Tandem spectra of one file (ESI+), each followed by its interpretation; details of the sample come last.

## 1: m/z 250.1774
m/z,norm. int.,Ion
250.177,100,precursor
59.050,16,C3H7O+
95.086,4,C7H11+
57.071,3,C4H9+
107.086,3,C8H11+
117.091,2,C6H13O2+
193.122,2,
149.023,2,
97.065,2,C6H9O+
93.070,2,C7H9+
135.117,2,C10H15+
121.101,2,C9H13+
69.070,2,C5H9+
226.897,2,
81.070,2,C6H9+
233.189,2,
105.070,2,C8H9+
115.076,2,C6H11O2+
123.117,2,C9H15+
133.101,1,C10H13+
203.881,1,
119.086,1,C9H11+
80.948,1,
135.080,1,C9H11O+
57.034,1,C3H5O+
233.153,1,
109.101,1,C8H13+
83.086,1,C6H11+
71.086,1,C5H11+
149.132,1,C11H17+
67.055,1,C5H7+
208.943,1,
137.096,1,C9H13O+
226.954,1,
177.055,1,
95.050,1,C6H7O+
Call: C13H25NNaO2+; most likely C13H25NO2 as [M+Na]+. No structure assigned. This ion alone may not settle the call. It comes off at 6.7 min.

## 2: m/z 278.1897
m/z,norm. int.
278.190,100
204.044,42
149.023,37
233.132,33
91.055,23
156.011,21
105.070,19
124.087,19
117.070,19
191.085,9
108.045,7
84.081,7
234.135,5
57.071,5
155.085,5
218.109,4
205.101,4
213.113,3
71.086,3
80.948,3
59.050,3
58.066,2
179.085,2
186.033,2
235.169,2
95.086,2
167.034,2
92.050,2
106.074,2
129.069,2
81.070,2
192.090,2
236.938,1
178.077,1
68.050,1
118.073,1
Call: The ion is C20H24N+. It comes off at 6.8 min.

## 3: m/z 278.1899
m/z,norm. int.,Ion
278.190,100,precursor
204.043,42,
149.023,35,
233.132,34,C18H17+ loss of C2H7N
91.055,23,C7H7+
105.070,20,C8H9+
117.070,20,C9H9+
124.087,18,
156.011,18,
191.085,9,C15H11+ loss of C5H13N
108.045,7,
234.135,6,
155.085,6,C12H11+
84.081,6,C5H10N+
205.101,5,C16H13+ loss of C4H11N
57.071,4,C4H9+
218.109,4,
59.050,3,
80.948,3,
58.066,3,C3H8N+
213.113,3,
71.086,2,C5H11+
92.050,2,C6H6N+
167.034,2,
179.085,2,C14H11+ loss of C6H13N
81.070,2,C6H9+
92.058,2,
235.169,2,
186.033,2,
178.078,2,
192.089,2,
213.921,1,
129.070,1,
221.117,1,
95.086,1,
87.044,1,
Call: The ion is C20H24N+. Class: Dibenzocycloheptenes. It comes off at 6.7 min.

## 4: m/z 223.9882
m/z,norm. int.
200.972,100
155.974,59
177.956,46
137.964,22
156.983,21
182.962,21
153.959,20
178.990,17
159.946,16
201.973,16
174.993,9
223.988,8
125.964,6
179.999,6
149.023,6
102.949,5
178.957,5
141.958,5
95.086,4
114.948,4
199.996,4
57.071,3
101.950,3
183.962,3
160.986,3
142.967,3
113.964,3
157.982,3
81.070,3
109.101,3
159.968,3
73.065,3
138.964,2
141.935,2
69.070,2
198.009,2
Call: Likely inorganic or metal-containing ion. It comes off at 6.8 min.

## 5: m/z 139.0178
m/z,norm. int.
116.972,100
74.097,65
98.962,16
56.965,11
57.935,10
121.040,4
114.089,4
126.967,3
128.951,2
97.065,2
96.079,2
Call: Likely inorganic or metal-containing ion. It comes off at 6.7 min.

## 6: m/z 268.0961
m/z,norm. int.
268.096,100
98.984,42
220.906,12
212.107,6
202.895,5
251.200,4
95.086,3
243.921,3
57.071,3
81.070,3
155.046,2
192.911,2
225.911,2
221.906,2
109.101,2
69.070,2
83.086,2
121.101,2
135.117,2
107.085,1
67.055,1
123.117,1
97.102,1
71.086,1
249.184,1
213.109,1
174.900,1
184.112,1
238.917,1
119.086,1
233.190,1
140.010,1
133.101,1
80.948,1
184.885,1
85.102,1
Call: By mass alone: 95.086 C7H11+, 81.070 C6H9+, 57.071 C4H9+. It comes off at 6.7 min.

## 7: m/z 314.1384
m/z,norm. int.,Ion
268.096,100,C16H14NO3+ loss of C2H6O
286.107,29,C16H16NO4+ loss of C2H4
269.099,16,
91.055,7,C7H7+ benzyl/tropylium
287.110,5,
149.023,3,
314.138,2,precursor
250.900,1,
Call: [M+H]+ of C18H19NO4, probably Coumarin 314, CCOC(=O)c1cc2cc3c4c(c2oc1=O)CCCN4CCC3. Class: Coumarins and derivatives. It comes off at 6.7 min.
Ranked candidates for C18H19NO4 [M+H]+: Coumarin 314, CCOC(=O)c1cc2cc3c4c(c2oc1=O)CCCN4CCC3 0.88; something else 0.12

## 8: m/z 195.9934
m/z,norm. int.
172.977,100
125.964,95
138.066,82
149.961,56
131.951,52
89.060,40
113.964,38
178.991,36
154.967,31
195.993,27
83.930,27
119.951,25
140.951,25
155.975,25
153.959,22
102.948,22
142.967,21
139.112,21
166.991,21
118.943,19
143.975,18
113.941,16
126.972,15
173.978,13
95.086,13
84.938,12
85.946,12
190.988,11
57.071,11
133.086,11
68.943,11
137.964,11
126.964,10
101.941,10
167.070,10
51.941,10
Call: Likely inorganic or metal-containing ion. It comes off at 6.7 min.

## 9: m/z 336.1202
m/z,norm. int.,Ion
336.120,100,precursor
89.060,5,
127.036,3,C4H8NaO3+
308.089,3,C16H15NNaO4+ loss of C2H4
133.086,2,
57.071,2,C4H9+
71.086,2,C5H11+
195.122,1,
129.052,1,C4H10NaO3+
85.102,1,C6H13+
81.070,1,C6H9+
95.086,1,C7H11+
Call: [M+Na]+ of C18H19NO4, probably Coumarin 314, CCOC(=O)c1cc2cc3c4c(c2oc1=O)CCCN4CCC3. It comes off at 6.8 min.
Ranked candidates for C18H19NO4 [M+Na]+: Coumarin 314, CCOC(=O)c1cc2cc3c4c(c2oc1=O)CCCN4CCC3 0.72; CCOC(=O)C1=Cc2cc3c4c(c2OC1)C(=O)CCN4CCC3 0.06; something else 0.22

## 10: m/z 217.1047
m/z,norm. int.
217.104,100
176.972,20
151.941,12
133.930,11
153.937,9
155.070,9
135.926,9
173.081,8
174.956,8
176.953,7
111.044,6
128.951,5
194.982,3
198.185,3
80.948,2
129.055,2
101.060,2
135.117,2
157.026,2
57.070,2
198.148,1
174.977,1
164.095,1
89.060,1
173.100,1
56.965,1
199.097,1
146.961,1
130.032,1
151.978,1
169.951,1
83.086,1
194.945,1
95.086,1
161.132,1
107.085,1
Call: Likely inorganic or metal-containing ion. This scan alone may not settle the call. It comes off at 6.8 min.

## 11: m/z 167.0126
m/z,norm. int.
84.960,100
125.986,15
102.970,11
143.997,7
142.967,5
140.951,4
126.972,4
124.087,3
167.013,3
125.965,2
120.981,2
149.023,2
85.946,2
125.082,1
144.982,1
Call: Likely inorganic or metal-containing ion. It comes off at 6.7 min.

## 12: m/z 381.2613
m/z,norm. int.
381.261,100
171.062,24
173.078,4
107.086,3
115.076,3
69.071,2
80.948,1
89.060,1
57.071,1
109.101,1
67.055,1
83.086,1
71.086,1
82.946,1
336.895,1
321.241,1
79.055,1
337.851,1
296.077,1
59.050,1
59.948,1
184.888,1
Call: Formula candidates: C20H38NaO5+ 0.08. By mass alone: 115.076 C6H11O2+, 107.086 C8H11+, 89.060 C4H9O2+, 69.071 C5H9+. It comes off at 6.7 min.

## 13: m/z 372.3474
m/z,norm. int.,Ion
283.263,100,C18H35O2+ loss of C4H11NO
372.347,38,precursor
284.266,18,
129.055,4,
147.065,3,
268.263,3,
111.044,3,
57.071,2,
71.086,2,
101.060,2,
95.086,1,
81.070,1,
Call: [M]+ of C22H46NO3; probably 2-hexadecanoyloxyethyl-(2-hydroxyethyl)-dimethylazanium, CCCCCCCCCCCCCCCC(=O)OCC[N+](C)(C)CCO or a near isomer. It comes off at 6.7 min.
Ranked candidates for C22H46NO3 [M]+: 2-hexadecanoyloxyethyl-(2-hydroxyethyl)-dimethylazanium, CCCCCCCCCCCCCCCC(=O)OCC[N+](C)(C)CCO 0.81; something else 0.19

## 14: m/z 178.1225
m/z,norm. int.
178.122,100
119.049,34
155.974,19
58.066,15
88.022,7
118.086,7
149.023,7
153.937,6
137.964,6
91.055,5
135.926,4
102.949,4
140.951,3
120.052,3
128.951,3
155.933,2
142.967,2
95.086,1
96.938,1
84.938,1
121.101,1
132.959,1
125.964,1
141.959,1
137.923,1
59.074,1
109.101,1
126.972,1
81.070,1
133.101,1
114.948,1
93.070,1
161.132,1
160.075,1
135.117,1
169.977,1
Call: The ion is C11H16NO+. It comes off at 6.7 min.

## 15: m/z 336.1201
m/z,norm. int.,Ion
336.120,100,precursor
127.037,3,C4H8NaO3+
308.089,2,C16H15NNaO4+ loss of C2H4
129.052,1,C4H10NaO3+
Call: Tentative composition C18H19NNaO4+. It comes off at 6.7 min.

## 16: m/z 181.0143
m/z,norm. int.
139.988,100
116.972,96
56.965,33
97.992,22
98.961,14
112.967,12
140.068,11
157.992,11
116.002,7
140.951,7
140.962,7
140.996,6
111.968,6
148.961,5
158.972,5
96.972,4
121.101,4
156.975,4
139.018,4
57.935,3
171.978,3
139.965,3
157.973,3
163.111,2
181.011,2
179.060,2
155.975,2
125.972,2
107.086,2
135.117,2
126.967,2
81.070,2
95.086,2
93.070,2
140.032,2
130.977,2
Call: Likely inorganic or metal-containing ion. It comes off at 6.8 min.

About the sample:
Acquired on: Q Exactive
Preparation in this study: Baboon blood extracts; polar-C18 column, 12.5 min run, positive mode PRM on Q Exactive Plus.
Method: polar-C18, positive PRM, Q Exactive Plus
Run type: standard
Title: Massive UTEP BB Pos PRM 04192019
